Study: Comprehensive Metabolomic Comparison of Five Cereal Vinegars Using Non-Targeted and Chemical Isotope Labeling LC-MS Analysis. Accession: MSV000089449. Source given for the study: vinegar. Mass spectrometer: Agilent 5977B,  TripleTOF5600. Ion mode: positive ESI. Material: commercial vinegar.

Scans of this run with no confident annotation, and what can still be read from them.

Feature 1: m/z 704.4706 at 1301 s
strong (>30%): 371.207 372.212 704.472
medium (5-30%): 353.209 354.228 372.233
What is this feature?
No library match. Tentative formulas, best first: C33H71NO12P+ 0.12.

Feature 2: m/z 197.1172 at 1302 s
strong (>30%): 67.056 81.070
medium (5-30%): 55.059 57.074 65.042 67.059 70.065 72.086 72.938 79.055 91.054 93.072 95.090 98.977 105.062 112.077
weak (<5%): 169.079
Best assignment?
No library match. No formula scored well. Fragments with one fitting formula: 81.070 C6H9+, 79.055 C6H7+.

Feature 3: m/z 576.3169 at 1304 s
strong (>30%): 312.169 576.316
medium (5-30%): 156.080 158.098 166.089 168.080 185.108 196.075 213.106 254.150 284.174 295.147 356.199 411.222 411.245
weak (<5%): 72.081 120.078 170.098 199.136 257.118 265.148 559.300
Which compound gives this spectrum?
Likely formula C32H41N5O5 ([M+H]+, ion C32H42N5O5+). Confidence 0.80.
Structure candidates for C32H41N5O5 [M+H]+, most likely first: CCC(C)C(OC(=O)NCc1ccccc1)C(=O)NC1(C(=O)NC(C(N)=O)C(C)C)CCc2[nH]c3ccccc3c2C1: 0.12 | Mauritine A, CC(C)C(NC(=O)C(C)N(C)C)C(=O)N1CCC2Oc3ccc(cc3)C=CNC(=O)C(Cc3ccccc3)NC(=O)C21: 0.10 | CCC(C)C(C(=O)NC1(C(=O)NC(C(N)=O)C(C)C)CCc2[nH]c3ccccc3c2C1)N(Cc1ccccc1)C(=O)O: 0.09 | CCC(C)C(NC(=O)OCc1ccccc1)C(=O)NC1(C(=O)NC(C(N)=O)C(C)C)CCc2[nH]c3ccccc3c2C1: 0.06 | CC(C)C(NC(=O)C(NC(=O)C1Cc2c([nH]c3ccccc23)CN1C)C(C)C)C(=O)NC(Cc1ccccc1)C(=O)O (in silico): 0.05 | other: 0.58
Peaks: 72.081 C4H10N+ | 120.078 C3H10N3O2+ | 156.080 C11H10N+ | 170.098 C12H12N+ | 185.108 C12H13N2+ | 254.150 C12H20N3O3+ | 257.118 C16H17O3+ | 265.148 C18H19NO+• | 356.199 C20H26N3O3+ | 411.222 C28H29NO2+• | 411.245 C28H31N2O+ loss of C4H11N3O4 | 576.316 C32H42N5O5+ (precursor)

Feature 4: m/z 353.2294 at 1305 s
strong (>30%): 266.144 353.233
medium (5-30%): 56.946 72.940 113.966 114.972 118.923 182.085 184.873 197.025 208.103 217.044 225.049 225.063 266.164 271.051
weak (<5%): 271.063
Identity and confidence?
Best ion formula, uncertain: C18H34NaO5+. Another ion of the same compound would help confirm this.

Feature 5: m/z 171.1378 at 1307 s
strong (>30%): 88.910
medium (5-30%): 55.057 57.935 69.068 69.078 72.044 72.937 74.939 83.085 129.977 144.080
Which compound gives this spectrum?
Likely formula C10H18O2 ([M+H]+, ion C10H19O2+). Some main peaks are unassigned, so the spectrum may be mixed.

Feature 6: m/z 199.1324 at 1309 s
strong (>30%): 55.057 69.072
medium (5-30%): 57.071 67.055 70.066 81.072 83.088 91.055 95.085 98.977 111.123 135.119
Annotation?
Composition C11H19O3+; not identified further. Some main peaks are unassigned, so the spectrum may be mixed.

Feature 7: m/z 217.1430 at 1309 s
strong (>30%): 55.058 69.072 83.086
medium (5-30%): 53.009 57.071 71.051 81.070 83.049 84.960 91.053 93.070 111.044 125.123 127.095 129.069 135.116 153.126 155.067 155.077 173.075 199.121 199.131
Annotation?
Likely formula C11H20O4 ([M+H]+, ion C11H21O4+). Some main peaks are unassigned, so the spectrum may be mixed.

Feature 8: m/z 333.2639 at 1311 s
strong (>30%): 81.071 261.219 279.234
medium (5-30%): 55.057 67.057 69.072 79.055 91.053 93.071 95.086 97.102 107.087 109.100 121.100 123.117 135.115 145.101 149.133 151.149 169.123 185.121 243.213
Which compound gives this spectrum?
Best ion formula, uncertain: C18H37O5+. Another ion of the same compound would help confirm this. Confidence 0.53.
Peaks: 79.055 C6H7+ | 81.071 C6H9+ | 91.053 C7H7+ | 93.071 C7H9+ | 95.086 C7H11+ | 97.102 C7H13+ | 109.100 C8H13+ | 123.117 C9H15+ | 145.101 C11H13+ loss of C7H24O5 | 149.133 C11H17+ loss of C7H20O5 | 151.149 C11H19+ loss of C7H18O5 | 169.123 C10H17O2+ loss of C8H20O3 | 279.234 C18H31O2+ loss of 3 H2O

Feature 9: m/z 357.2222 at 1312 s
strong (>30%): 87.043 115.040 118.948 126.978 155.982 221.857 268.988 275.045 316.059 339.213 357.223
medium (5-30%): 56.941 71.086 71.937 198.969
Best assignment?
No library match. No formula scored well. Neutral losses: H2O to 339.213. Fragments with one fitting formula: 87.043 C4H7O2+, 71.086 C5H11+.

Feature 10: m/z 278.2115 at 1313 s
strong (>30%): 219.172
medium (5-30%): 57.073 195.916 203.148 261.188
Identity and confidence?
Best ion formula, uncertain: C17H28NO2+. Some main peaks are unassigned, so the spectrum may be mixed.

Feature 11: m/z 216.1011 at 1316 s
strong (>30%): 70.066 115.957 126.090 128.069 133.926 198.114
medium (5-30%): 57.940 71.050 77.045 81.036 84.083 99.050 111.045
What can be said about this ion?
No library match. No formula scored well. Fragments with one fitting formula: 111.045 C6H7O2+, 71.050 C4H7O+, 70.066 C4H8N+.

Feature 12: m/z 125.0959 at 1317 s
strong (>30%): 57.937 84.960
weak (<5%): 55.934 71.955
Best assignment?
Likely formula C8H12O ([M+H]+, ion C8H13O+). Some main peaks are unassigned, so the spectrum may be mixed.

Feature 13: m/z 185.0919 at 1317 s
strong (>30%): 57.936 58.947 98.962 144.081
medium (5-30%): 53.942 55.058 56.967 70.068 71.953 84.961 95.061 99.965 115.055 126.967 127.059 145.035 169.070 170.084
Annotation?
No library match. No formula scored well. Fragments with one fitting formula: 95.061 C5H7N2+.

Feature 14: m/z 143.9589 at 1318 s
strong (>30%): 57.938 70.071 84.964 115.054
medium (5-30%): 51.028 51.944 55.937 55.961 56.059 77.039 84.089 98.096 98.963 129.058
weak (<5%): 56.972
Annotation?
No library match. No formula scored well.

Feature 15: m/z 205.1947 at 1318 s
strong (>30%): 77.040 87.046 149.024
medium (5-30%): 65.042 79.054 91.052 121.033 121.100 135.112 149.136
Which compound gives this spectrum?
Best ion formula, uncertain: C15H25+. Some main peaks are unassigned, so the spectrum may be mixed.
